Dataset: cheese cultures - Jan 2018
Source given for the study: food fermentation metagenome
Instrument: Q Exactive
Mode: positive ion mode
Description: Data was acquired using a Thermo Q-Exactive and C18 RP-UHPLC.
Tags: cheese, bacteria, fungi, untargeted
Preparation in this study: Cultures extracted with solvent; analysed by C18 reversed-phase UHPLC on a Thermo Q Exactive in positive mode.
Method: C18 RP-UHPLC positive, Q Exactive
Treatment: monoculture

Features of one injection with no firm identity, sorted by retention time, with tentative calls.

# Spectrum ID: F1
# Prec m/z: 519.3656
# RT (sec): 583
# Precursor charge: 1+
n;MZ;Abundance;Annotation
1;57.0704;10;C4H9+
2;67.0546;8;C5H7+
3;71.0494;16;C4H7O+
4;71.0857;6;C5H11+
5;81.0699;6;C6H9+
6;83.0856;5;C6H11+
7;93.0698;7;C7H9+
8;95.0856;8;C7H11+
9;107.0855;6;C8H11+
10;109.1012;6;C8H13+
11;135.1168;11;C10H15+
12;297.2050;10;
13;319.1883;11;C17H28NaO4+
14;327.2536;6;C19H35O4+
15;349.2345;5;C19H34NaO4+
16;409.3314;19;C25H45O4+
17;431.3130;14;C25H44NaO4+
18;519.3652;100;C29H52NaO6+ (precursor)
$$$$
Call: Ion formula probably C29H52NaO6+.

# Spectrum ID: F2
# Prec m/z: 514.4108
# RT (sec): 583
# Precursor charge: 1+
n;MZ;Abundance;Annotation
1;57.0704;43;C4H9+
2;67.0546;35;C5H7+
3;69.0703;25;C5H9+
4;71.0494;100;C4H7O+
5;71.0858;51;C5H11+
6;81.0700;30;C6H9+
7;93.0699;26;C7H9+
8;95.0857;38;C7H11+
9;99.0802;26;C6H11O+
10;109.1011;28;C8H13+
11;135.1169;49;C10H15+
12;243.1591;44;C13H23O4+
13;271.1904;49;C15H27O4+
14;297.2057;84;C17H29O4+
15;299.2218;36;C17H31O4+
16;327.2534;54;C19H35O4+
17;353.2677;25;C21H37O4+
18;409.3318;84;C25H45O4+
$$$$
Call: Ion formula probably C29H56NO6+.

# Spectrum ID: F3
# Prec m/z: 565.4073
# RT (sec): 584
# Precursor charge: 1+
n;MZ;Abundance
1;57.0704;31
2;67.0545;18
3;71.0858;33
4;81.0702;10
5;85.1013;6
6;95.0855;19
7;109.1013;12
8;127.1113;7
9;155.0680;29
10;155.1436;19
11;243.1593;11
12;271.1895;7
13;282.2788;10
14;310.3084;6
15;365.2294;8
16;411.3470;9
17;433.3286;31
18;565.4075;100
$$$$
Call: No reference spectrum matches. No confident formula. Low-mass fragments fit 155.1436 C10H19O+, 109.1013 C8H13+, 95.0855 C7H11+, 85.1013 C6H13+, 81.0702 C6H9+, 71.0858 C5H11+, 67.0545 C5H7+, 57.0704 C4H9+.

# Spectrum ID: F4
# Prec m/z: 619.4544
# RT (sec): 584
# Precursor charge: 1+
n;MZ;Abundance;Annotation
1;57.0704;14;C4H9+
2;71.0494;14;C4H7O+
3;71.0861;7;C5H11+
4;81.0701;8;C6H9+
5;95.0856;13;C7H11+
6;99.0801;6;C6H11O+
7;107.0853;5;C8H11+
8;135.1170;10;C10H15+
9;153.8662;6;
10;299.2179;7;C15H32NaO4+
11;321.2396;33;C18H34NaO3+
12;619.4540;100;C35H64NaO7+ (precursor)
$$$$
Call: Ion formula probably C35H64NaO7+. Estimated probability 0.71.
Structure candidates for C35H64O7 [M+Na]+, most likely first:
  Annonacin, CCCCCCCCCCCCC(O)C1CCC(C(O)CCCCC(O)CCCCCC(O)CC2=CC(C)OC2=O)O1 (0.13)
  CCCCCCCCCCCCCC(=O)C1CCC(C(O)CCC(O)CCCCCCC(O)CC2CC(C)OC2=O)O1 (0.05)
  CCCCCCCCCCC(O)C1CCC(C2CCC(C(O)CCCCCCCCCCC3C(=O)OC(C)C3O)O2)O1 (0.04)
  CCCCCCCCCCCCC(O)C1CCC(C(O)CC(O)CCCCCCCCC(O)CC2=CC(C)OC2=O)O1 (0.04)
  CCCCCCCCCCCCC(O)C1CCC(C(O)CCCCCCCCCCC(O)CC2=CC(C)(O)OC2=O)O1 (0.03)
  other (0.71)

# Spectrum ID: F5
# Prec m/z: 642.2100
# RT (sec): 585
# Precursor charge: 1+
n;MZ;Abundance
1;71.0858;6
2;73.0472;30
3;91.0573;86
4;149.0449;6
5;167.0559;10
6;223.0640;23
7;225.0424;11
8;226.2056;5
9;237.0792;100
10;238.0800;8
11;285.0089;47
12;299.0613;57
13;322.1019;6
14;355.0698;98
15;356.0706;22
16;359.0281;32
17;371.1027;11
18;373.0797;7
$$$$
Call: Likely siloxane background ion. Estimated probability 0.95.

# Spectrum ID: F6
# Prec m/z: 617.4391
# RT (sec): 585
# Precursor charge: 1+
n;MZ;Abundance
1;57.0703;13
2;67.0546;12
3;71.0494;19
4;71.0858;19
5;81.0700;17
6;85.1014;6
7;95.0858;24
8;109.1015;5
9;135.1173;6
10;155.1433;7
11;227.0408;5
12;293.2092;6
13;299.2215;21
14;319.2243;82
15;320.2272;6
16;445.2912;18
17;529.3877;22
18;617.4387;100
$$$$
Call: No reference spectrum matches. No confident formula. Low-mass fragments fit 155.1433 C10H19O+, 135.1173 C10H15+, 109.1015 C8H13+, 95.0858 C7H11+, 85.1014 C6H13+, 81.0700 C6H9+, 71.0858 C5H11+, 71.0494 C4H7O+, 67.0546 C5H7+, 57.0703 C4H9+.

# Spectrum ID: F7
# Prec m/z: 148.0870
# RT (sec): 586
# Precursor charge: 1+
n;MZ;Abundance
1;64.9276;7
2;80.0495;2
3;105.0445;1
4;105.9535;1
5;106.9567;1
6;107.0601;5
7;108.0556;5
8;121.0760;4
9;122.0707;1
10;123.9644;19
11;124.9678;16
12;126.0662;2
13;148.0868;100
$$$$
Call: Ion C8H10N3+, likely [M+H]+ of C8H9N3; structure open.

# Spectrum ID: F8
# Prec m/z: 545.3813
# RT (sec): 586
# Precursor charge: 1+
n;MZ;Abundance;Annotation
1;57.0703;2;C4H9+
2;67.0546;8;C5H7+
3;71.0495;20;C4H7O+
4;71.0859;20;C5H11+
5;81.0700;12;C6H9+
6;93.0698;6;C7H9+
7;95.0857;11;C7H11+
8;99.0804;24;C6H11O+
9;109.1012;4;C8H13+
10;243.1593;22;C13H23O4+
11;265.1401;16;C13H22NaO4+
12;303.2287;2;C18H32NaO2+
13;407.3145;8;
14;429.2986;10;C25H42NaO4+
15;435.3466;10;C27H47O4+
16;436.3520;2;
17;457.3297;15;
18;545.3807;100;C31H54NaO6+ (precursor)
$$$$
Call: Ion formula probably C31H54NaO6+.
